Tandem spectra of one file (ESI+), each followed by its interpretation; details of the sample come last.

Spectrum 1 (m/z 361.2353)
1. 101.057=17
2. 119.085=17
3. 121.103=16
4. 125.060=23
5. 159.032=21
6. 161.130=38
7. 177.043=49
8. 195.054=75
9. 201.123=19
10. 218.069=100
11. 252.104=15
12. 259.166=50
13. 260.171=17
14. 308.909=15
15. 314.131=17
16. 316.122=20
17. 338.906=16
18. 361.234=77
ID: Best ion formula, uncertain: C20H34NaO4+. This scan alone may not settle the call. Much of the strong signal is not assigned to this ion. Retention time: 6.7 min.

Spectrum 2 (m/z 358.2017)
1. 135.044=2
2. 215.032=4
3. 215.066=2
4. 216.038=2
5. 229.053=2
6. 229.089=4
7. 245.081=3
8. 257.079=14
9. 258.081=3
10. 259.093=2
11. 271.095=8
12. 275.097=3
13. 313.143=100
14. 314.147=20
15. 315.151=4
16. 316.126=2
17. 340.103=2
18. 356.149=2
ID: Best ion formula, uncertain: C21H28NO4+. This scan alone may not settle the call. Retention time: 6.8 min.
Annotated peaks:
- 215.032 = C12H7O4+ (loss of C9H21N)
- 257.079 = C15H13O4+ (loss of C6H15N)
- 271.095 = C16H15O4+ (loss of C5H13N)
- 313.143 = C19H21O4+ (loss of C2H7N)

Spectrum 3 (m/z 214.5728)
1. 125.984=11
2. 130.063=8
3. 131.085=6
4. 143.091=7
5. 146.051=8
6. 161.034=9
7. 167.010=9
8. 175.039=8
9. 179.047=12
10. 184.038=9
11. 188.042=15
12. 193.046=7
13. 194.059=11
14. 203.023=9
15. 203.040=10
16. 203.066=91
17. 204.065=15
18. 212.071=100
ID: Unassigned. Retention time: 6.8 min.

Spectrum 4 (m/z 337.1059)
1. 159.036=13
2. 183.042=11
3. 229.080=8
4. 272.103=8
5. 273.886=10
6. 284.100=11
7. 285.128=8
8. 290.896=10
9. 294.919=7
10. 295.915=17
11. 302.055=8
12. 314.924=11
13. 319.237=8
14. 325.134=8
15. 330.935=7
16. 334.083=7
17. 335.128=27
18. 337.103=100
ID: Best ion formula, uncertain: C18H18NaO5+. Another ion of the same compound would help confirm this. Retention time: 6.9 min.

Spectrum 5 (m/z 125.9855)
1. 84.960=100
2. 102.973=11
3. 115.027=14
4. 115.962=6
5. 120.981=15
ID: Likely inorganic or metal-containing ion. Retention time: 6.9 min.

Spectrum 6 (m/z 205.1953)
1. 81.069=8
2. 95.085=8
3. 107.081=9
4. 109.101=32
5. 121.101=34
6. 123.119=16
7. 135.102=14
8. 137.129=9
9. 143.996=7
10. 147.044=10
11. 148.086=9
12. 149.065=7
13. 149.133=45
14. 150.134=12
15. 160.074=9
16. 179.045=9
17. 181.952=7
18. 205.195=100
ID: The ion is C15H25+. Retention time: 6.9 min.

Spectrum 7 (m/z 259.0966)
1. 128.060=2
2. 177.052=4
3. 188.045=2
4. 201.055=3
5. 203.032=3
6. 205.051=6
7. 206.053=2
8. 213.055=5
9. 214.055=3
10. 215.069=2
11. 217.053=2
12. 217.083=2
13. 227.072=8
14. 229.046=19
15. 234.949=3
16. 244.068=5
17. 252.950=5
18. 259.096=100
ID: The ion is C15H15O4+. Retention time: 7.0 min.

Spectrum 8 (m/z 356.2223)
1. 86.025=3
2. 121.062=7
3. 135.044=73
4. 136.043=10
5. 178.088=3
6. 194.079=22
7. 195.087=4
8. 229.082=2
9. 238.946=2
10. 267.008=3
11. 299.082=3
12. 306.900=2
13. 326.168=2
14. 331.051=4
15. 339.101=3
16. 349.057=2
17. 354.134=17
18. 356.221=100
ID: Best ion formula, uncertain: C22H30NO3+. This scan alone may not settle the call. Retention time: 7.0 min.
Annotated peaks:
- 86.025 = C3H4NO2+
- 135.044 = C8H7O2+
- 194.079 = C10H12NO3+ (loss of C12H18)
- 356.221 = C22H30NO3+ (precursor)

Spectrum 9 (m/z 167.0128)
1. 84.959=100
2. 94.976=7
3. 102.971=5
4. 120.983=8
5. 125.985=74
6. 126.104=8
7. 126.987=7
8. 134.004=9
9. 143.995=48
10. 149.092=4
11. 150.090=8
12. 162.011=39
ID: Likely inorganic or metal-containing ion. Retention time: 7.0 min.

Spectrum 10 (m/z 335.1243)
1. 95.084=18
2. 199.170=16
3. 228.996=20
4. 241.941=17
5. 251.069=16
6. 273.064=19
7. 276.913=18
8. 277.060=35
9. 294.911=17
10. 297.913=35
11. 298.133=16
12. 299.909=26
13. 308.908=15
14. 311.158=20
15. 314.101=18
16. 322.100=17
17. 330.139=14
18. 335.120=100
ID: Best ion formula, uncertain: C16H19N2O6+. Much of the strong signal is not assigned to this ion. Retention time: 7.1 min.

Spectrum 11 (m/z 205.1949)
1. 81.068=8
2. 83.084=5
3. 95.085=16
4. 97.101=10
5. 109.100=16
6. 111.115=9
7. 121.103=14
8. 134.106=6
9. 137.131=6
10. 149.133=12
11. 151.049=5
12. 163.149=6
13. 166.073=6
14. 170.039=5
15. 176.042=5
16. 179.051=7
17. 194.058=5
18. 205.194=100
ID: The ion is C15H25+. Retention time: 7.1 min.

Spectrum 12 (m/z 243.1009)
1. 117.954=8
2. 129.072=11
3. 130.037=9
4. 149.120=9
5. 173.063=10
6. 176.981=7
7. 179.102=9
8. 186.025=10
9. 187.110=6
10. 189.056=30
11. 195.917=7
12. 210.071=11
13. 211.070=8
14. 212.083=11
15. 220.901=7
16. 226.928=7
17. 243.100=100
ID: The ion is C15H15O3+. This scan alone may not settle the call. Retention time: 7.1 min.

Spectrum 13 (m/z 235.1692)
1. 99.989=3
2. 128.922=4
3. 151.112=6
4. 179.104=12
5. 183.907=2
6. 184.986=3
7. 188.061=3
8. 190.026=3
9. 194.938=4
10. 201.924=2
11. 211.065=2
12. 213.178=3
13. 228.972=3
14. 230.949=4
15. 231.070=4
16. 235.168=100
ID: The ion is C15H23O2+. Retention time: 7.2 min.

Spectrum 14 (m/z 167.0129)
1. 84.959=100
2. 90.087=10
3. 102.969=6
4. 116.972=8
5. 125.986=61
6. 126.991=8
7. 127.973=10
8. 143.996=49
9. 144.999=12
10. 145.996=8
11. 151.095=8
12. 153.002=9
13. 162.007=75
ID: Reads as calcium adduct ion (CaC5H7N2O2+). This scan alone may not settle the call. Retention time: 7.2 min.

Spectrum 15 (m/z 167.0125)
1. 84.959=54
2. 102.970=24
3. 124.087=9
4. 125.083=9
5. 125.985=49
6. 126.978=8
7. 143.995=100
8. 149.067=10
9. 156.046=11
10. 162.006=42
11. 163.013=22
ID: Reads as calcium adduct ion (CaC5H7N2O2+). This scan alone may not settle the call. Retention time: 7.2 min.

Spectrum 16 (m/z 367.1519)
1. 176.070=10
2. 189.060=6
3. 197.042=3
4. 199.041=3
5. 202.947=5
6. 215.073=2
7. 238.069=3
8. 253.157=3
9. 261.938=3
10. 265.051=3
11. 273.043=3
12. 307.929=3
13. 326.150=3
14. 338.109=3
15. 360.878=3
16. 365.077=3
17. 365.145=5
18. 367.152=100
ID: Best ion formula, uncertain: C20H24NaO5+. This scan alone may not settle the call. Retention time: 7.2 min.

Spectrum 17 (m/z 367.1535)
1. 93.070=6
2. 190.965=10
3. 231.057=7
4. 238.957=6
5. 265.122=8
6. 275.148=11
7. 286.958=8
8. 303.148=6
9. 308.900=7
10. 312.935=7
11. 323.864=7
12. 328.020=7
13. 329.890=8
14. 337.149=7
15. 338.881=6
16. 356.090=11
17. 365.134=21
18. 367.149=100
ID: Best ion formula, uncertain: C20H24NaO5+. This scan alone may not settle the call. Retention time: 7.2 min.

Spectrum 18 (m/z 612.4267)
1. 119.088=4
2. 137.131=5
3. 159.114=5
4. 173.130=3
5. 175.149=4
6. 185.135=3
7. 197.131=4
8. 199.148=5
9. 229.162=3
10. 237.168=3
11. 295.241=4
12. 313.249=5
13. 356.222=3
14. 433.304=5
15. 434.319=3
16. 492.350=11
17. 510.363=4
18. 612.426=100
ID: Best ion formula, uncertain: C37H58NO6+. This scan alone may not settle the call. Retention time: 7.3 min.

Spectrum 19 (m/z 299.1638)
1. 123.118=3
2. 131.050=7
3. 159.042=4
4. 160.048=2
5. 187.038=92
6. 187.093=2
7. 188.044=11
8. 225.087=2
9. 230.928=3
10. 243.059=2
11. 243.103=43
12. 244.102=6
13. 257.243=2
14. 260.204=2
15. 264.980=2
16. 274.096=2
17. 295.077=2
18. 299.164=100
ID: Ion C19H23O3+, likely [M+H]+ of C19H22O3; structure open. This scan alone may not settle the call. Retention time: 7.3 min.
Candidates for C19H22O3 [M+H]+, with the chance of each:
- 7-hydroxy-6,8-bis(3-methylbut-2-enyl)chromen-2-one, CC(C)=CCc1cc2ccc(=O)oc2c(CC=C(C)C)c1O 0.15
- Balsamiferone, CC(C)=CCc1cc2cc(CC=C(C)C)c(=O)oc2cc1O 0.05
- other 0.80
Annotated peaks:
- 187.038 = C11H7O3+ (loss of C8H16)
- 243.103 = C15H15O3+ (loss of C4H8)
- 299.164 = C19H23O3+ (precursor)

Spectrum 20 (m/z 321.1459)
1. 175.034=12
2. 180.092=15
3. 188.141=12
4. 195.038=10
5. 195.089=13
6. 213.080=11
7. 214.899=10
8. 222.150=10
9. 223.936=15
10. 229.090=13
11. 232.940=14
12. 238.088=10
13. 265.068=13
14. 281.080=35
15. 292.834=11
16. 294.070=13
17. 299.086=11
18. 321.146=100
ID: The ion is C19H22NaO3+. Another ion of the same compound would help confirm this. Much of the strong signal is not assigned to this ion. Retention time: 7.3 min.

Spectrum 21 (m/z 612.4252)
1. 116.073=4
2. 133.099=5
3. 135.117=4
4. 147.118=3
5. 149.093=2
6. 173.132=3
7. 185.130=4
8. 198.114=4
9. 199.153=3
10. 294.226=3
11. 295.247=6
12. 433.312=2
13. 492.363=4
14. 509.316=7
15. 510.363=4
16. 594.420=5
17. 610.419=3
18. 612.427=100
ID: Best ion formula, uncertain: C37H58NO6+. This scan alone may not settle the call. Retention time: 7.3 min.
Annotated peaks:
- 135.117 = C10H15+
- 173.132 = C13H17+
- 185.130 = C14H17+
- 294.226 = C14H32NO5+
- 433.312 = C30H41O2+ (loss of C7H17NO4)
- 612.427 = C37H58NO6+ (precursor)

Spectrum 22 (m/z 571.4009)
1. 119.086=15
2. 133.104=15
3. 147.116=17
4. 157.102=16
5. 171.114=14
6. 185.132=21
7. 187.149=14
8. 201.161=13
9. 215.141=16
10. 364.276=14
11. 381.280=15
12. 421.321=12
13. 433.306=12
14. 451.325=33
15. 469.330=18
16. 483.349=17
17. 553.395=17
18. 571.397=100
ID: Best ion formula, uncertain: C35H55O6+. Retention time: 7.3 min.
Annotated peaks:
- 119.086 = C9H11+
- 147.116 = C11H15+
- 157.102 = C12H13+
- 185.132 = C14H17+
- 187.149 = C14H19+
- 215.141 = C15H19O+
- 381.280 = C26H37O2+ (loss of C9H18O4)
- 469.330 = C30H45O4+ (loss of C5H10O2)
- 483.349 = C31H47O4+ (loss of C4H8O2)
- 571.397 = C35H55O6+ (precursor)

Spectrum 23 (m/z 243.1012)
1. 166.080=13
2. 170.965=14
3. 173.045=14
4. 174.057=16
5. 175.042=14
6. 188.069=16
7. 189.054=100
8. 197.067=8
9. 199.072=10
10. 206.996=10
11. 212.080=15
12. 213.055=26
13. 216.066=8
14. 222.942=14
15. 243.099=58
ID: Best ion formula, uncertain: C15H15O3+. Retention time: 7.3 min.

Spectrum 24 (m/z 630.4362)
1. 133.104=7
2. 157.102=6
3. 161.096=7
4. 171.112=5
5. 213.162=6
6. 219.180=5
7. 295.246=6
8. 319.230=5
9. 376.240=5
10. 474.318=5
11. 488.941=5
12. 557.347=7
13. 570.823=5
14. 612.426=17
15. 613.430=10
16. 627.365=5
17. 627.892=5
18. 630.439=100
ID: Best ion formula, uncertain: C37H60NO7+. This scan alone may not settle the call. Retention time: 7.3 min.
Annotated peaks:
- 157.102 = C12H13+
- 161.096 = C11H13O+
- 213.162 = C16H21+
- 474.318 = C28H44NO5+ (loss of C9H16O2)
- 557.347 = C33H49O7+ (loss of C4H11N)
- 612.426 = C37H58NO6+ (loss of H2O)
- 630.439 = C37H60NO7+ (precursor)

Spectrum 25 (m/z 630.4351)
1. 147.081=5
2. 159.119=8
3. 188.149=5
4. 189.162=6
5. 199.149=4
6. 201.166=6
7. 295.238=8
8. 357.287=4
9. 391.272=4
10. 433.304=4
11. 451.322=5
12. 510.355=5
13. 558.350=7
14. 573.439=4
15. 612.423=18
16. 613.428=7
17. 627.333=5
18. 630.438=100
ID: Best ion formula, uncertain: C37H60NO7+. Another ion of the same compound would help confirm this. Retention time: 7.3 min.
Annotated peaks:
- 147.081 = C10H11O+
- 189.162 = C14H21+
- 199.149 = C15H19+
- 451.322 = C30H43O3+ (loss of C7H17NO4)
- 510.355 = C32H48NO4+ (loss of C5H12O3)
- 612.423 = C37H58NO6+ (loss of H2O)
- 630.438 = C37H60NO7+ (precursor)

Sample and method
Organism: Citrus sinensis
MS platform: maXis 4G
Preparation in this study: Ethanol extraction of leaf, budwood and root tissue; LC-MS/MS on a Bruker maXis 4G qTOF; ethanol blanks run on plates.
Strain: Hamlin scion
Material: Roots
Extract: ethanol
Dataset: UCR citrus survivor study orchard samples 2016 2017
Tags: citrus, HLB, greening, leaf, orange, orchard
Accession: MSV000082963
